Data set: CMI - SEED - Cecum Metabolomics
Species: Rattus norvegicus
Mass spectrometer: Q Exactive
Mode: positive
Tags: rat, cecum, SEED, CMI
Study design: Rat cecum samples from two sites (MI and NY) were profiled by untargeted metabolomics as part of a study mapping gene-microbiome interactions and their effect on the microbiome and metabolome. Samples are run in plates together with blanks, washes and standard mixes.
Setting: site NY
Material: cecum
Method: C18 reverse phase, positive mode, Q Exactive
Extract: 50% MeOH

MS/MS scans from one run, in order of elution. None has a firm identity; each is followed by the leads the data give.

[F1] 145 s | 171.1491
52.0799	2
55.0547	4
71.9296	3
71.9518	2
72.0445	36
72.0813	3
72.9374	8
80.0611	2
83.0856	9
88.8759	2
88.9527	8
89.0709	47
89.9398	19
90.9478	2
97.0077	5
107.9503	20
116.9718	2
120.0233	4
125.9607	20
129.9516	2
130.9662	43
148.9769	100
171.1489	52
Tentative composition C9H19N2O+. Some main peaks are unassigned, so the spectrum may be mixed.

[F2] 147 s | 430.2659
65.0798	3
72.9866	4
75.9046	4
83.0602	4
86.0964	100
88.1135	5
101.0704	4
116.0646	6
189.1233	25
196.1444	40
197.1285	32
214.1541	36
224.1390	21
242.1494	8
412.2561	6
Likely formula C19H35N5O6 ([M+H]+, ion C19H36N5O6+).
Ranked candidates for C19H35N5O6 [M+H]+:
- 0.17 CC(C)CC(NC(=O)C(N)CCC(N)=O)C(=O)NC(CC(C)C)C(=O)NCC(=O)O
- 0.83 not listed

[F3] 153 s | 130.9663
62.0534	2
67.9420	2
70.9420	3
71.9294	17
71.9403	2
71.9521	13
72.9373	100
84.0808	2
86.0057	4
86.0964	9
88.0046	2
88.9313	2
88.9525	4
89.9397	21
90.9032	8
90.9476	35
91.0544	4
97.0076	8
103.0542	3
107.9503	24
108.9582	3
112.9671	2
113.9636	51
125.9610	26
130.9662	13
Likely inorganic or metal-containing ion.

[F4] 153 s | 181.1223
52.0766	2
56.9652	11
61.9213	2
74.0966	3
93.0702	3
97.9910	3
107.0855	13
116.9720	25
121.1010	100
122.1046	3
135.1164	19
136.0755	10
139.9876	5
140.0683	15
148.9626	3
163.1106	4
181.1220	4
Precursor loses CH2O2 to 135.1164, C2H4O2 to 121.1010. Likely formula C11H16O2 ([M+H]+, ion C11H17O2+).
Ranked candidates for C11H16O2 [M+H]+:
- 0.30 Dihydroactinidiolide, CC1(C)CCCC2(C)OC(=O)C=C12
- 0.08 5,6,7a-trimethyl-3,3a,4,7-tetrahydro-1-benzofuran-2-one, CC1=C(C)CC2(C)OC(=O)CC2C1
- 0.05 O=C1CC2CCCC3CCCC32O1
- 0.04 6,6,8-trimethyl-2-oxabicyclo[3.3.1]non-7-en-3-one, CC1=CC(C)(C)C2CC(=O)OC1C2
- 0.03 7-oxatricyclo[4.3.3.01,6]dodecan-8-one, O=C1CC23CCCCC2(CCC3)O1
- 0.50 not listed

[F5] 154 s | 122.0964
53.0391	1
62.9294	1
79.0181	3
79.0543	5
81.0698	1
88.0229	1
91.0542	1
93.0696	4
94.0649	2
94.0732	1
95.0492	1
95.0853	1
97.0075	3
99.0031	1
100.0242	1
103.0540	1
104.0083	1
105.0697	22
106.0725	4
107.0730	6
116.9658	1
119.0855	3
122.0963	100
Precursor loses NH3 to 105.0697, C2H4 to 94.0649. Likely formula C8H11N ([M+H]+, ion C8H12N+).
Ranked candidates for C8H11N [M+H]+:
- 0.15 Phenethylamine, NCCc1ccccc1
- 0.06 2,6-Xylidine, Cc1cccc(C)c1N
- 0.79 not listed

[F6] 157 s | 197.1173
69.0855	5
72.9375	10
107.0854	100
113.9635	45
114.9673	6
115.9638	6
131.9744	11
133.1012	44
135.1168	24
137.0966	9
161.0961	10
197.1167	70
Precursor loses 2 H2O to 161.0961, CH2O2 + H2O to 133.1012. [M+H]+ of C11H16O3, probably Loliolide, CC1(C)CC(O)CC2(C)OC(=O)C=C12. Likely class: Benzofurans.
Ranked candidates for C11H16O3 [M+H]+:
- 0.87 Loliolide, CC1(C)CC(O)CC2(C)OC(=O)C=C12
- 0.13 not listed

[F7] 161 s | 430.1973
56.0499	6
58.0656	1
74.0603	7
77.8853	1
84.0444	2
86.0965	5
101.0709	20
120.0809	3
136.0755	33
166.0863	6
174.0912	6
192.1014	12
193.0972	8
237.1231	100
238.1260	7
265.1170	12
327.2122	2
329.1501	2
Likely Thr-Tyr-Phe, CC(O)C(N)C(=O)NC(Cc1ccc(O)cc1)C(=O)NC(Cc1ccccc1)C(=O)O or a close isomer (C22H27N3O6, [M+H]+).
Ranked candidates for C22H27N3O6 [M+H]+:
- 0.74 Thr-Tyr-Phe, CC(O)C(N)C(=O)NC(Cc1ccc(O)cc1)C(=O)NC(Cc1ccccc1)C(=O)O
- 0.26 not listed

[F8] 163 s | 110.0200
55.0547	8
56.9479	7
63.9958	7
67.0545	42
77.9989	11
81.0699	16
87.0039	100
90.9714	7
Reads as magnesium adduct ion (MgC2H4N3O+). This scan alone may not settle the call.

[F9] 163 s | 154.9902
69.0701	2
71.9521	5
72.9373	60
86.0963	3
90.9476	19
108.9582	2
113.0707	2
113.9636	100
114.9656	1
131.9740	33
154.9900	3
Likely inorganic or metal-containing ion.

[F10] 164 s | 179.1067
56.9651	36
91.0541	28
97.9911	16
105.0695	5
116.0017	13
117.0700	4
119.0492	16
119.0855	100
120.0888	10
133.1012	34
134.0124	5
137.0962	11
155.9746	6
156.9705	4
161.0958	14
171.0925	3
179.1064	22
Precursor loses H2O to 161.0958, C2H2O to 137.0962, CH2O2 to 133.1012, C2H4O2 to 119.0855. Likely formula C11H14O2 ([M+H]+, ion C11H15O2+).
Ranked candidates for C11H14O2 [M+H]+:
- 0.06 3-(4-ethylphenyl)propanoic Acid, CCc1ccc(CCC(=O)O)cc1
- 0.05 2-Phenylpropyl Acetate, CC(=O)OCC(C)c1ccccc1
- 0.89 not listed

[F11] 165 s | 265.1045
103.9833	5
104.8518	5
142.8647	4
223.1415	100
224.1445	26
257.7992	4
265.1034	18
Tentative composition C12H18NaO5+. Another ion of the same compound would help confirm this. Some main peaks are unassigned, so the spectrum may be mixed.

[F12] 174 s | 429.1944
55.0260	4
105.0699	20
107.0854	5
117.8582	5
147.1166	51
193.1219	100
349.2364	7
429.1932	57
By mass alone: 147.1166 C11H15+, 107.0854 C8H11+, 105.0699 C8H9+. Candidate ion formulas, none certain: C21H33O7S+, score 0.25.

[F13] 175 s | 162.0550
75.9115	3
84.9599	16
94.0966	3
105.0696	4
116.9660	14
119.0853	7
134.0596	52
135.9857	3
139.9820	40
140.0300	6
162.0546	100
Precursor loses CO to 134.0596. Tentative composition C9H8NO2+. This scan alone may not settle the call.

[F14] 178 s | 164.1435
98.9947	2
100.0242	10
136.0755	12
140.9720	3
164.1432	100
Tentative composition C11H18N+. This scan alone may not settle the call.

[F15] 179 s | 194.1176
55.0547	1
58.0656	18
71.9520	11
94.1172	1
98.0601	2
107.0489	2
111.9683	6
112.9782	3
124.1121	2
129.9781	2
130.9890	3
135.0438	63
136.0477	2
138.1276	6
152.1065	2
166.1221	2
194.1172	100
Precursor loses C3H9N to 135.0438. Likely formula C11H16NO2 ([M]+, ion C11H16NO2+).
Ranked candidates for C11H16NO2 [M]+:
- 0.48 (4-carboxyphenyl)methyl-trimethylazanium, C[N+](C)(C)Cc1ccc(C(=O)O)cc1
- 0.03 (3-carboxyphenyl)methyl-trimethylazanium, C[N+](C)(C)Cc1cccc(C(=O)O)c1
- 0.49 not listed

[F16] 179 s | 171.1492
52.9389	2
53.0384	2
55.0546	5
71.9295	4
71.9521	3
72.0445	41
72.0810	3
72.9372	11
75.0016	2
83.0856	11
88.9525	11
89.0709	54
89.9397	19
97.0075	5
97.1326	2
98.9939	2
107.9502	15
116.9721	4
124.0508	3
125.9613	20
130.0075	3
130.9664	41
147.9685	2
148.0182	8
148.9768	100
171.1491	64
Tentative composition C9H19N2O+. Some main peaks are unassigned, so the spectrum may be mixed.
